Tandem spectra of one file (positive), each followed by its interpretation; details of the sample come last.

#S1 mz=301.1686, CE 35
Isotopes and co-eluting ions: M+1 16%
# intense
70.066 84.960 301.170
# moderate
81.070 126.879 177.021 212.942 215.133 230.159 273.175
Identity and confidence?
Neutral losses: CO to 273.175. By mass alone: 81.070 C6H9+, 70.066 C4H8N+. Commonly read as 70.066 (proline immonium), though other structures fit. No confident formula. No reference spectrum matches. RT 350 s.

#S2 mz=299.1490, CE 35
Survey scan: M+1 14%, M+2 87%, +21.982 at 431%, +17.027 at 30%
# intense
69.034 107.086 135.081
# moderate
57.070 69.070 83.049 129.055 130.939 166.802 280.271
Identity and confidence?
Ion formula probably C15H23O6+. RT 492 s.

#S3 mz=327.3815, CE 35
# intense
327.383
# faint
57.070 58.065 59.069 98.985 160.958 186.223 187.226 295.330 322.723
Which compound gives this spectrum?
Ion formula C22H48N+; adduct and structure open. What was isolated is the M+1 isotope of that ion. The spectrum may be mixed. RT 604 s.

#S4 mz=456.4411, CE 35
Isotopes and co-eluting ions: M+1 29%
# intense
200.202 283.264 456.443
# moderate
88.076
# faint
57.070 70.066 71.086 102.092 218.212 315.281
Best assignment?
Ion formula probably C28H58NO3+. RT 653 s.

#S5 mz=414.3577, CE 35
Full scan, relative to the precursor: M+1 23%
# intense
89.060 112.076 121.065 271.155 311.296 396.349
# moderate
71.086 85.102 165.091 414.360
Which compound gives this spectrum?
Neutral losses: H2O to 396.349. Ion formula C24H48NO4+; adduct and structure open. RT 655 s.

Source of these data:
Source: Vibrio cholerae
Instrument: Thermo Fusion Orbitrap
Sample metadata: material: bacterial cells; strain: N16961 background; method: rp pos
Dataset: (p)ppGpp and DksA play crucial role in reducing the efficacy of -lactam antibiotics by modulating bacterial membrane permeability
